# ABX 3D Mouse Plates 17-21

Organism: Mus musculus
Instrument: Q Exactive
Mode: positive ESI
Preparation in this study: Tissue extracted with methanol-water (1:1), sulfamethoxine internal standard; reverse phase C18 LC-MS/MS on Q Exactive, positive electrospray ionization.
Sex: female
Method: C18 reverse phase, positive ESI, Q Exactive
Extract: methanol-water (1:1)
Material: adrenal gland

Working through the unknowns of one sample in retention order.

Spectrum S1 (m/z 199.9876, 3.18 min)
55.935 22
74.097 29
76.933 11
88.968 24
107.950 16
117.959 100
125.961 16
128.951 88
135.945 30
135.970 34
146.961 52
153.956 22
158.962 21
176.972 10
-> Likely inorganic or metal-containing ion.

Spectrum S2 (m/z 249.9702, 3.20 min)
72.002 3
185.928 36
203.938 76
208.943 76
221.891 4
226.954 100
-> Likely inorganic or metal-containing ion.

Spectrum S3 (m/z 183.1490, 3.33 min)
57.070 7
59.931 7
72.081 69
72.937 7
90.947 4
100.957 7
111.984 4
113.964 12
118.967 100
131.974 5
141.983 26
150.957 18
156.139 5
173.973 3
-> Tentative composition C10H19N2O+. Some main peaks are unassigned, so the spectrum may be mixed.

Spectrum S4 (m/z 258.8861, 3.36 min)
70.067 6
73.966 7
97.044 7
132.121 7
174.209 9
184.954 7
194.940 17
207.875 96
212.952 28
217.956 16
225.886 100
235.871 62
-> Likely iron adduct ion: Fe2C4H5NO5+.

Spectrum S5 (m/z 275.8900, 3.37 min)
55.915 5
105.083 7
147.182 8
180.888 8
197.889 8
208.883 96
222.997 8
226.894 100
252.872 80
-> Likely inorganic or metal-containing ion.

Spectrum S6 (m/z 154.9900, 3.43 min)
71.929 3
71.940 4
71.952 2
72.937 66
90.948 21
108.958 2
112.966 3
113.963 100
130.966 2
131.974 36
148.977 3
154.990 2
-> Likely inorganic or metal-containing ion.

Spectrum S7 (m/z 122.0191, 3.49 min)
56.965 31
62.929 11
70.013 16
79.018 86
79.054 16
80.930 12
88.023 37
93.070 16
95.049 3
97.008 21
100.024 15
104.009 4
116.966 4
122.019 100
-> No formula scored well. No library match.

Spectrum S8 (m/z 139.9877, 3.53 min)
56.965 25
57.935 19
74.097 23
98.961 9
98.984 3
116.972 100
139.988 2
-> Likely inorganic or metal-containing ion.

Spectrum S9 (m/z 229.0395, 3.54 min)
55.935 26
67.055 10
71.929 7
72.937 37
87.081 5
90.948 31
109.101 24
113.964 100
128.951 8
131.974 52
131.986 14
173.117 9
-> Likely inorganic or metal-containing ion.

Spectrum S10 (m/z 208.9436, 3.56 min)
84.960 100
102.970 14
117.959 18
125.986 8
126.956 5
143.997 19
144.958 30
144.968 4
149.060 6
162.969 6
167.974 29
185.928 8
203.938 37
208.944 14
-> Likely inorganic or metal-containing ion.

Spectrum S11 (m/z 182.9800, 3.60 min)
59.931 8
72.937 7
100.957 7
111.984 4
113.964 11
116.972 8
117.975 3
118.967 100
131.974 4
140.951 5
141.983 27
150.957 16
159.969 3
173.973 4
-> Likely inorganic or metal-containing ion.

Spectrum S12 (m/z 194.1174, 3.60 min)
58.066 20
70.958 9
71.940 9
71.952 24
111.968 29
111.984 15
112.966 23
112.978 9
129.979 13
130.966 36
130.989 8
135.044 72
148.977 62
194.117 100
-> Tentatively (4-carboxyphenyl)methyl-trimethylazanium, C[N+](C)(C)Cc1ccc(C(=O)O)cc1 (C11H16NO2, [M]+). Some main peaks are unassigned, so the spectrum may be mixed.

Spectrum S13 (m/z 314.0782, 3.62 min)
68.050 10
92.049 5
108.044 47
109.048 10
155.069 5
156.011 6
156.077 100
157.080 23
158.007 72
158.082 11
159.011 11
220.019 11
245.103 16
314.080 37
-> By mass alone: 156.077 C6H10N3O2+, 108.044 C6H6NO+, 68.050 C4H6N+. No formula scored well. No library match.

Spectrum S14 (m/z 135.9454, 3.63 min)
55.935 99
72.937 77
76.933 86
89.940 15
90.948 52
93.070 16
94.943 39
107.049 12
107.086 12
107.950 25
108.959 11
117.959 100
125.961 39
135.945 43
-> Likely inorganic or metal-containing ion.

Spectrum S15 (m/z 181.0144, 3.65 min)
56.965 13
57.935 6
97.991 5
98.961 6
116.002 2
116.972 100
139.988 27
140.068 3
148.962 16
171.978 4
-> Likely inorganic or metal-containing ion.

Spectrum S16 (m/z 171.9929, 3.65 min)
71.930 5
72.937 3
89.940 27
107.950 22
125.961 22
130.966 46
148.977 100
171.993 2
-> Likely inorganic or metal-containing ion.

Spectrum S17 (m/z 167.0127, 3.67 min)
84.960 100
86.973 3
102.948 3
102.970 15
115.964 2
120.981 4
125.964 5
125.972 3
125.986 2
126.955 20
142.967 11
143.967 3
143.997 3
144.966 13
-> Likely inorganic or metal-containing ion.

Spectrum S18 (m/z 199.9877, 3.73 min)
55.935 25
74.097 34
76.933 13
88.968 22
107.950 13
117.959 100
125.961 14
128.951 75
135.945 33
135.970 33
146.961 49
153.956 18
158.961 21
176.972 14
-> Likely inorganic or metal-containing ion.

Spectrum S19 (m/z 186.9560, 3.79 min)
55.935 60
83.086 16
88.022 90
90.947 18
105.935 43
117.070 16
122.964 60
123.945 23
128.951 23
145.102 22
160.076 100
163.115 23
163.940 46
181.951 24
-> Likely iron adduct ion: FeC4H5NO4+.

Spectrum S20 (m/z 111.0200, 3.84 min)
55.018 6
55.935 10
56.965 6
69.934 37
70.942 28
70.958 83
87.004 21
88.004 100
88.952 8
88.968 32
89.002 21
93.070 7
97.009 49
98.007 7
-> By mass alone: 55.018 C3H3O+. No formula scored well. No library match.

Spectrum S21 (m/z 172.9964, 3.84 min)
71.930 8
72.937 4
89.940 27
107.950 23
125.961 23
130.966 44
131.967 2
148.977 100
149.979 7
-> Likely inorganic or metal-containing ion.

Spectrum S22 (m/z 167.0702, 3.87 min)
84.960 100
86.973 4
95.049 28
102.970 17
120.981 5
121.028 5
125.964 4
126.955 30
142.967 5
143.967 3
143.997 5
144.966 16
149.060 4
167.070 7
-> Composition C9H11O3+; not identified further. Some main peaks are unassigned, so the spectrum may be mixed.

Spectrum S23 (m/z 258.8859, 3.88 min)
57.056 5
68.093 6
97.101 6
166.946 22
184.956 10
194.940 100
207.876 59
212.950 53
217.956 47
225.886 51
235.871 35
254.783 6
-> Likely inorganic or metal-containing ion.

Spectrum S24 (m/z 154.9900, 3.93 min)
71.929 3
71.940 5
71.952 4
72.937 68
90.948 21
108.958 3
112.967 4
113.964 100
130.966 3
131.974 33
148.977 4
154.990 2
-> Likely inorganic or metal-containing ion.

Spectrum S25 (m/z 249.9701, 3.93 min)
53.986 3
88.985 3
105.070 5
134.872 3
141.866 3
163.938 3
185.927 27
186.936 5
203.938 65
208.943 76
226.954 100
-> Likely inorganic or metal-containing ion.

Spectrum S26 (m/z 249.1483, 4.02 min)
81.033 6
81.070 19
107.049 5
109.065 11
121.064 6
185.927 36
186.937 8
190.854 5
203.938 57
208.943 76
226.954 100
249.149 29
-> Tentative composition C15H21O3+. A better scan would help confirm this. Some main peaks are unassigned, so the spectrum may be mixed.

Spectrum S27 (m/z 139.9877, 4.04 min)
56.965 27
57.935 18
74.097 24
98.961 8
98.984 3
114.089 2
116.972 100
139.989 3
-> Likely inorganic or metal-containing ion.

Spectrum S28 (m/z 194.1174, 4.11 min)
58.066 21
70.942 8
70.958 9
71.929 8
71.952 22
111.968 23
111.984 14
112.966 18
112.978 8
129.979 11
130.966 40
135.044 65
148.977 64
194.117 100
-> Tentatively (4-carboxyphenyl)methyl-trimethylazanium, C[N+](C)(C)Cc1ccc(C(=O)O)cc1 (C11H16NO2, [M]+). Some main peaks are unassigned, so the spectrum may be mixed.

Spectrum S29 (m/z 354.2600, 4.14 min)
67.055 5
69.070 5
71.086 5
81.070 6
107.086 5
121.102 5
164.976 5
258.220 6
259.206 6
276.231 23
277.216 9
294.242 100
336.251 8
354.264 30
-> By mass alone: 81.070 C6H9+, 69.070 C5H9+. Tentative formulas, best first: C18H37NNaO4+ (80% of fragment height). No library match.
